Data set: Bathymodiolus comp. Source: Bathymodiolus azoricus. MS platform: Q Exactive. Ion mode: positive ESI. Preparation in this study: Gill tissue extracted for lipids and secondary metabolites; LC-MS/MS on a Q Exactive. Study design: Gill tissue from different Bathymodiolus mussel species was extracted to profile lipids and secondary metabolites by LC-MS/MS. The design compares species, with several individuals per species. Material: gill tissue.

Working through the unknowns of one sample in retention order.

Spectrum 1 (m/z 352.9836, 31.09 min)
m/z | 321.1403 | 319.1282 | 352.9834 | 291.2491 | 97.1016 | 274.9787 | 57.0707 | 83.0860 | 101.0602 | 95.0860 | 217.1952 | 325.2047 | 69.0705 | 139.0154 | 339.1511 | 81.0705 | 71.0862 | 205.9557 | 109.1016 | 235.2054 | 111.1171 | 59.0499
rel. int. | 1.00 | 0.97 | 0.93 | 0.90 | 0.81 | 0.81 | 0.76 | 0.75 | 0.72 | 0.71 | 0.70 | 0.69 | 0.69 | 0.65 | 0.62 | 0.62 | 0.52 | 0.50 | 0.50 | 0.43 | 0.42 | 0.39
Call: Fragments with one fitting formula: 111.1171 C8H15+, 109.1016 C8H13+, 101.0602 C5H9O2+, 97.1016 C7H13+, 95.0860 C7H11+, 83.0860 C6H11+, 81.0705 C6H9+, 71.0862 C5H11+, 69.0705 C5H9+, 59.0499 C3H7O+, 57.0707 C4H9+.

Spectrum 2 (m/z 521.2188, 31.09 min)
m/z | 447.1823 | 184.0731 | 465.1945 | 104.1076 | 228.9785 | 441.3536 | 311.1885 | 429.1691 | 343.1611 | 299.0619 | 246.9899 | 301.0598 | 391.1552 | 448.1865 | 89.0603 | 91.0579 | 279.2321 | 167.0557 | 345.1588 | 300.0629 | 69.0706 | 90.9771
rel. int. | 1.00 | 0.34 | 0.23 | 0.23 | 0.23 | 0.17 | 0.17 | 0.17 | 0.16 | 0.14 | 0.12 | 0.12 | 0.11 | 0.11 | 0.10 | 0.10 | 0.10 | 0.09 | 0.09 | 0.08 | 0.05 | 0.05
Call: Fragments with one fitting formula: 104.1076 C5H14NO+, 89.0603 C4H9O2+. Often a marker: 104.1076 (choline); isomers are possible.

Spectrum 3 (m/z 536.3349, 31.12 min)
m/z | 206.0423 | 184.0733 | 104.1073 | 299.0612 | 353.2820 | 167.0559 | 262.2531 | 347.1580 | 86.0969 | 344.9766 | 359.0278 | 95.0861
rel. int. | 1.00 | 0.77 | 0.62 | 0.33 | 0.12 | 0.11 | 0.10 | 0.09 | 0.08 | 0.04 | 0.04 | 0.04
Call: Fragments with one fitting formula: 104.1073 C5H14NO+, 86.0969 C5H12N+. Often a marker: 104.1073 (choline); isomers are possible.

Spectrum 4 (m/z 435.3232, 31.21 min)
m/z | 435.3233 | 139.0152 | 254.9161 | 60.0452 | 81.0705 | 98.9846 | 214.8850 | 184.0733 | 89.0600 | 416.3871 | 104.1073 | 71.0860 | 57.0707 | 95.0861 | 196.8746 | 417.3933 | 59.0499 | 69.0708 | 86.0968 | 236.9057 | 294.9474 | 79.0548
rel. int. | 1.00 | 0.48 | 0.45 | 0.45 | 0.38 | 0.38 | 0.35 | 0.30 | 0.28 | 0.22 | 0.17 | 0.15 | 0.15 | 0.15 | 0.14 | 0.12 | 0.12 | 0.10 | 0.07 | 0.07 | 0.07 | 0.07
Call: Fragments with one fitting formula: 104.1073 C5H14NO+, 95.0861 C7H11+, 89.0600 C4H9O2+, 86.0968 C5H12N+, 81.0705 C6H9+, 79.0548 C6H7+, 71.0860 C5H11+, 60.0452 C2H6NO+, 59.0499 C3H7O+, 57.0707 C4H9+. Often a marker: 104.1073 (choline), 89.0600 (polyethylene glycol unit); isomers are possible.

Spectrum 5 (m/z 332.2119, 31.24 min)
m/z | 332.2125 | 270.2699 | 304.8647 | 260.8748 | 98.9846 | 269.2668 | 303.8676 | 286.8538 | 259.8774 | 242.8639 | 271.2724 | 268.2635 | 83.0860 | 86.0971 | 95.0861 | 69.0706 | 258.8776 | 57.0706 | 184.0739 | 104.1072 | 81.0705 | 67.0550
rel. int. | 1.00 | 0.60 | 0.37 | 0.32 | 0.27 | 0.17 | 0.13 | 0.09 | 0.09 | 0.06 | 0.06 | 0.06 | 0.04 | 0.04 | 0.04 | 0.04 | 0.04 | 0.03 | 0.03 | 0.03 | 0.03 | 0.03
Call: Fragments with one fitting formula: 95.0861 C7H11+, 86.0971 C5H12N+, 83.0860 C6H11+, 69.0706 C5H9+, 57.0706 C4H9+.

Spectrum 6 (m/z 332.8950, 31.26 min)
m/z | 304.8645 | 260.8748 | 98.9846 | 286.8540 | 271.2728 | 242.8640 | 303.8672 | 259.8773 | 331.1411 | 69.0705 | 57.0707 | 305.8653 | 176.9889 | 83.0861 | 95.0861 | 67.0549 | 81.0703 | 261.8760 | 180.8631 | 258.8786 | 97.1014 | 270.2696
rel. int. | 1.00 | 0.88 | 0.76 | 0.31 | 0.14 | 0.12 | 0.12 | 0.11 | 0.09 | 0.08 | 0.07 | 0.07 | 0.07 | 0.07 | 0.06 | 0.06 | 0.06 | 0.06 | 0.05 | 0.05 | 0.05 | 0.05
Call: Likely inorganic or metal-containing ion. Confidence 0.80.

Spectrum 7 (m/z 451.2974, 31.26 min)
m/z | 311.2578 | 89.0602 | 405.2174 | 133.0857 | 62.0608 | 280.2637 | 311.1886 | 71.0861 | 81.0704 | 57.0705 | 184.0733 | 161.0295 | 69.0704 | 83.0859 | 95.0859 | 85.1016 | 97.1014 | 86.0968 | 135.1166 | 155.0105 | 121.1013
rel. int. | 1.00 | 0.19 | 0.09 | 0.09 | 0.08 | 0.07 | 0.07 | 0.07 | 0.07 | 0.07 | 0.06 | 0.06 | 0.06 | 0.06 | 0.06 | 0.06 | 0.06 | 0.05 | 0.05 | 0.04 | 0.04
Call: Composition C28H44KO2+; not identified further. This ion alone may not settle the call.

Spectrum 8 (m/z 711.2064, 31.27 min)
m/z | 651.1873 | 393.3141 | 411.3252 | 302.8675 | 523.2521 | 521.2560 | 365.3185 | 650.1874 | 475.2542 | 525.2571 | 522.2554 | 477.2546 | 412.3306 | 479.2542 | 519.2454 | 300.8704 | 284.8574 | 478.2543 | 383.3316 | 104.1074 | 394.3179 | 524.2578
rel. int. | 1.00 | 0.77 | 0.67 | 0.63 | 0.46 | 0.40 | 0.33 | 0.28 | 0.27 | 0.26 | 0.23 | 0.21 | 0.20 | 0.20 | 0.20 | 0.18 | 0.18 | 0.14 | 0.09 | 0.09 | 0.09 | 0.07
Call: Losses from the precursor: C2H4O2 to 651.1873. Fragments with one fitting formula: 104.1074 C5H14NO+.

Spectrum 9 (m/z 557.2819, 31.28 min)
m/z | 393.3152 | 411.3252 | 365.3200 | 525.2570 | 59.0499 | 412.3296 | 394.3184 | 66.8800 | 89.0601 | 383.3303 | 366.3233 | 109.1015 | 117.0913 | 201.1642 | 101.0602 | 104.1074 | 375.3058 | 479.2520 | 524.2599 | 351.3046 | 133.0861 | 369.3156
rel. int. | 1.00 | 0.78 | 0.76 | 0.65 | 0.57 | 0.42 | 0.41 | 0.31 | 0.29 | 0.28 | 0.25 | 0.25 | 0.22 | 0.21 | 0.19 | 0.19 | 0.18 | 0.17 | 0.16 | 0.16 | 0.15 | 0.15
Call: Losses from the precursor: CH4O to 525.2570. Fragments with one fitting formula: 133.0861 C6H13O3+, 117.0913 C6H13O2+, 109.1015 C8H13+, 104.1074 C5H14NO+, 101.0602 C5H9O2+, 89.0601 C4H9O2+, 59.0499 C3H7O+. Often a marker: 133.0861 (polyethylene glycol unit), 104.1074 (choline), 89.0601 (polyethylene glycol unit); isomers are possible.

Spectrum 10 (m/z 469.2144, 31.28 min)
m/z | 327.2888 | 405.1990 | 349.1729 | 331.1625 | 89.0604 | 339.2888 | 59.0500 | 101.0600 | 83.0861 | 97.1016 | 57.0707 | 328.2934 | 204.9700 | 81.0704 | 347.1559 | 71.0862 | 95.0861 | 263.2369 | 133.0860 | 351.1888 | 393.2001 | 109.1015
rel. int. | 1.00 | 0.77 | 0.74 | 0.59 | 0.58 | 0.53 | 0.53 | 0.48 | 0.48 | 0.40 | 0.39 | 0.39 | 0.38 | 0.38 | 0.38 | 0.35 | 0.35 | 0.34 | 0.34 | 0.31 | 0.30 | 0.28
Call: Losses from the precursor: CH2O2 + H2O to 405.1990. Fragments with one fitting formula: 133.0860 C6H13O3+, 109.1015 C8H13+, 101.0600 C5H9O2+, 97.1016 C7H13+, 95.0861 C7H11+, 89.0604 C4H9O2+, 83.0861 C6H11+, 81.0704 C6H9+, 71.0862 C5H11+, 57.0707 C4H9+. Often a marker: 133.0860 (polyethylene glycol unit), 89.0604 (polyethylene glycol unit); isomers are possible.

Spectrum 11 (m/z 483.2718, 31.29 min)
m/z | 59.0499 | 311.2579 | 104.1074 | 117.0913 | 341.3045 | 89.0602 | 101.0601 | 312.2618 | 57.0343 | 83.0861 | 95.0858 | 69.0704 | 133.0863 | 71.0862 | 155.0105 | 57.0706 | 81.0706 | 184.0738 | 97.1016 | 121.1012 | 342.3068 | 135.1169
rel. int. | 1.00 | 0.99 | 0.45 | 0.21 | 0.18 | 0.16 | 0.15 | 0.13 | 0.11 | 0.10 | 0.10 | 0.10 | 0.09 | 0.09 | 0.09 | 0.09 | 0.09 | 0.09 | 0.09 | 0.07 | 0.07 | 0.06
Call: Ion C22H44O9P+, likely [M+H]+ of C22H43O9P; structure open. Likely class: Glycerophospholipids. Confidence 0.96.
Fragment ions: 57.0343: C3H5O+ | 57.0706: C4H9+ | 59.0499: C3H7O+ | 69.0704: C5H9+ | 71.0862: C5H11+ | 81.0706: C6H9+ | 83.0861: C6H11+ | 89.0602: C4H9O2+ | 95.0858: C7H11+ | 97.1016: C7H13+ | 101.0601: C5H9O2+ | 117.0913: C6H13O2+ | 121.1012: C9H13+ | 133.0863: C6H13O3+ | 135.1169: C10H15+ | 155.0105: C3H8O5P+ | 311.2579: C19H35O3+ | 341.3045: C21H41O3+

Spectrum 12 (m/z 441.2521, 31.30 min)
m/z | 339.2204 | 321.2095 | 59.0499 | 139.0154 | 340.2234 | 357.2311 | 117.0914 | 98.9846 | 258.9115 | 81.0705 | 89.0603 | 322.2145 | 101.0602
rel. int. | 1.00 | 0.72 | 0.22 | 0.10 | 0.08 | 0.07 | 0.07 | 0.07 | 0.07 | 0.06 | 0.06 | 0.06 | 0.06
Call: Fragments with one fitting formula: 117.0914 C6H13O2+, 101.0602 C5H9O2+, 89.0603 C4H9O2+, 81.0705 C6H9+, 59.0499 C3H7O+.

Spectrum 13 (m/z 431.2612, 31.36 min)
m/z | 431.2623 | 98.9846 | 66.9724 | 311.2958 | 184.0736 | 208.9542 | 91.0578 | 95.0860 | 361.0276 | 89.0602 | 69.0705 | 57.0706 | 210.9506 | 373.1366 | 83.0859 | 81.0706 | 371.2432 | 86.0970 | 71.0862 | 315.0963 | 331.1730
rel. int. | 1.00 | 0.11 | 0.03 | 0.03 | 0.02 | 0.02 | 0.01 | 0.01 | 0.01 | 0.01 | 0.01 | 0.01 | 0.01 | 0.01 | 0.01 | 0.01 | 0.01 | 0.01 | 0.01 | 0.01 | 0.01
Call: Ion C20H40NaO8+, likely [M+Na]+ of C20H40O8; structure open. This ion alone may not settle the call. Confidence 0.87.
Fragment ions: 57.0706: C4H9+ | 69.0705: C5H9+ | 71.0862: C5H11+ | 81.0706: C6H9+ | 83.0859: C6H11+ | 89.0602: C4H9O2+ | 95.0860: C7H11+ | 184.0736: C9H12O4+• | 331.1730: C14H28NaO7+ | 371.2432: C20H35O6+ | 431.2623: precursor

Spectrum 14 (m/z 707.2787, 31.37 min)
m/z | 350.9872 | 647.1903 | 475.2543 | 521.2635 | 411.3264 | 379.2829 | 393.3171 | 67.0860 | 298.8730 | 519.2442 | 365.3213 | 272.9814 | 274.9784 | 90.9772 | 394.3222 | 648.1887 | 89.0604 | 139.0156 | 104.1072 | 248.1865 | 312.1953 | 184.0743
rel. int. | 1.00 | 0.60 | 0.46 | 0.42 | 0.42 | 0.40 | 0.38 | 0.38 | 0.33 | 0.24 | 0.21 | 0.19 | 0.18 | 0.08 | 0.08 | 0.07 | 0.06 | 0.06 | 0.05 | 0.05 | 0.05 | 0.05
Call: Fragments with one fitting formula: 104.1072 C5H14NO+, 89.0604 C4H9O2+.

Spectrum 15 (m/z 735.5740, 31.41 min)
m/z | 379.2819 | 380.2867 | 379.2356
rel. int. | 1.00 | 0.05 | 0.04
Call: Ion formula probably C42H80NaO8+. Confidence 0.52.
Fragment ions: 379.2819: C21H40NaO4+

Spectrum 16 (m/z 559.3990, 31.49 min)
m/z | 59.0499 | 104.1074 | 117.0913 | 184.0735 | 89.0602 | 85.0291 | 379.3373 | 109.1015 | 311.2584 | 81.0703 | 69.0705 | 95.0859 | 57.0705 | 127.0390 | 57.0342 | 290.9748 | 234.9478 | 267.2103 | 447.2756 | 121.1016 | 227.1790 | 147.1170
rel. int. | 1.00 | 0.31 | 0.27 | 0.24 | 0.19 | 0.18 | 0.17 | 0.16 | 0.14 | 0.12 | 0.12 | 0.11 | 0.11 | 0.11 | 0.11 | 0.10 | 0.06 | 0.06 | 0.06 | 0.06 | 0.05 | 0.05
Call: Ion formula probably C34H55O6+. Confidence 0.81.
Fragment ions: 57.0342: C3H5O+ | 57.0705: C4H9+ | 59.0499: C3H7O+ | 69.0705: C5H9+ | 81.0703: C6H9+ | 85.0291: C4H5O2+ | 95.0859: C7H11+ | 109.1015: C8H13+ | 117.0913: C6H13O2+ | 121.1016: C9H13+ | 127.0390: C6H7O3+ | 147.1170: C11H15+ | 184.0735: C9H12O4+• | 267.2103: C20H27+ | 311.2584: C19H35O3+ | 379.3373: C28H43+ | 447.2756: C26H39O6+

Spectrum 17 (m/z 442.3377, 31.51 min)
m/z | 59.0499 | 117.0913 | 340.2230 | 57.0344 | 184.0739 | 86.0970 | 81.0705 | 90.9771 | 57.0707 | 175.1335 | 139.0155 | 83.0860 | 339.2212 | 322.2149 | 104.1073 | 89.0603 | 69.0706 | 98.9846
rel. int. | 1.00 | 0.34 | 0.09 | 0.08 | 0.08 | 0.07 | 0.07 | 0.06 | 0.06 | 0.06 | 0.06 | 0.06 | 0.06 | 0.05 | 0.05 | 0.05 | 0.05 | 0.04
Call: [M+NH4]+ of C21H44O8; probably PPG (7), CC(O)COC(C)COC(C)COC(C)COC(C)COC(C)COC(C)CO or a near isomer. Likely class: Organooxygen compounds. Confidence 0.90.
Fragment ions: 57.0344: C3H5O+ | 57.0707: C4H9+ | 59.0499: C3H7O+ | 69.0706: C5H9+ | 81.0705: C6H9+ | 83.0860: C6H11+ | 89.0603: C4H9O2+ | 117.0913: C6H13O2+ | 175.1335: C9H19O3+
Chance of each structure for C21H44O8 [M+NH4]+: PPG (7), CC(O)COC(C)COC(C)COC(C)COC(C)COC(C)COC(C)CO (0.33) | CC(O)COCC(C)OCC(C)OCC(C)OCC(C)OCC(C)OCC(C)O (0.06) | none of these (0.61)

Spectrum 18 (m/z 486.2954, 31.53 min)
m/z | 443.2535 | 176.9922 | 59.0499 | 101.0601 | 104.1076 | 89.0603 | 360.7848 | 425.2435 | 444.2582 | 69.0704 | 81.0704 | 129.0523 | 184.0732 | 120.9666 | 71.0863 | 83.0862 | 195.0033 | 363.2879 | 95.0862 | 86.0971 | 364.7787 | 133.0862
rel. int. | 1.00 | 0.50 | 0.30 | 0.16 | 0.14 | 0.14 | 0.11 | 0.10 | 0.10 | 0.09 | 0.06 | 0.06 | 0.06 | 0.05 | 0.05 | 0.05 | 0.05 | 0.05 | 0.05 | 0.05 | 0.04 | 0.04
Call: Likely the lipid LPE O-18:2 (C23H46NO6P, [M+Na]+). Confidence 0.78.
Fragment ions: 59.0499: C3H7O+ | 69.0704: C5H9+ | 71.0863: C5H11+ | 81.0704: C6H9+ | 83.0862: C6H11+ | 86.0971: C5H12N+ | 95.0862: C7H11+ | 101.0601: C5H9O2+ | 104.1076: C5H14NO+ | 129.0523: C4H10NaO3+ | 176.9922: C3H7NaO5P+ | 195.0033: C3H9NaO6P+ | 363.2879: C21H40NaO3+ | 425.2435: C21H39NaO5P+ | 443.2535: C21H41NaO6P+

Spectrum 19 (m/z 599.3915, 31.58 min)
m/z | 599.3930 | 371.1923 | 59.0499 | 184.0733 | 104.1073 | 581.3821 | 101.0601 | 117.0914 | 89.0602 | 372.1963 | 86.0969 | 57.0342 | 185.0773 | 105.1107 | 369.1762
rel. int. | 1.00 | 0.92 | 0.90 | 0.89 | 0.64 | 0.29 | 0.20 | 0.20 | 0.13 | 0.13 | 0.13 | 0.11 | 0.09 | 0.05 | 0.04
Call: Losses from the precursor: H2O to 581.3821. Fragments with one fitting formula: 117.0914 C6H13O2+, 104.1073 C5H14NO+, 101.0601 C5H9O2+, 89.0602 C4H9O2+, 86.0969 C5H12N+, 59.0499 C3H7O+, 57.0342 C3H5O+. Often a marker: 104.1073 (choline); isomers are possible.

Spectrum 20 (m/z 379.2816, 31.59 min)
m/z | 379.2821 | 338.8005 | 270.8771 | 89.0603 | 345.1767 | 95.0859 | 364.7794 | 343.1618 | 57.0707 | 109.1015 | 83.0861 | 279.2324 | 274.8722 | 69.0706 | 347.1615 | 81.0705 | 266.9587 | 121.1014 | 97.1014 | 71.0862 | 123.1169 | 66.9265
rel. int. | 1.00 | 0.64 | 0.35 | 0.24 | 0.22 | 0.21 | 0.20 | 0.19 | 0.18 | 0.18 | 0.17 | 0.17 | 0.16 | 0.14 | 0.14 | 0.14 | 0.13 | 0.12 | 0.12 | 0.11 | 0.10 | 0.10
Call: Ion C21H40NaO4+, likely [M+Na]+ of C21H40O4; structure open.

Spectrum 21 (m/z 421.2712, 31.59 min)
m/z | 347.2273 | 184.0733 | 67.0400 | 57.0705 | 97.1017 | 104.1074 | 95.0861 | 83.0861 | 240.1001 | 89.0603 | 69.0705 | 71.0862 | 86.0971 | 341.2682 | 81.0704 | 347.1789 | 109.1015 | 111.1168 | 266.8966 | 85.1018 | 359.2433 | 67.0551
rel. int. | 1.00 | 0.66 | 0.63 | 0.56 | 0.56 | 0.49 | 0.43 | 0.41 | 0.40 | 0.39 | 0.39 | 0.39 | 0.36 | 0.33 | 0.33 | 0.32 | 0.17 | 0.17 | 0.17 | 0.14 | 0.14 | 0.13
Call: Fragments with one fitting formula: 111.1168 C8H15+, 109.1015 C8H13+, 104.1074 C5H14NO+, 97.1017 C7H13+, 95.0861 C7H11+, 89.0603 C4H9O2+, 86.0971 C5H12N+, 85.1018 C6H13+, 83.0861 C6H11+, 81.0704 C6H9+, 71.0862 C5H11+, 69.0705 C5H9+, 67.0551 C5H7+, 57.0705 C4H9+. Often a marker: 104.1074 (choline), 89.0603 (polyethylene glycol unit); isomers are possible.

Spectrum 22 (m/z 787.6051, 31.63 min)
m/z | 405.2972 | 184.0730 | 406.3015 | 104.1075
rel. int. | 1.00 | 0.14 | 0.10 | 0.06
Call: Likely the lipid MG 20:2 (C23H42O4, [2M+Na]+). This ion alone may not settle the call. Confidence 0.76.
Fragment ions: 184.0730: C9H12O4+• | 405.2972: C23H42NaO4+
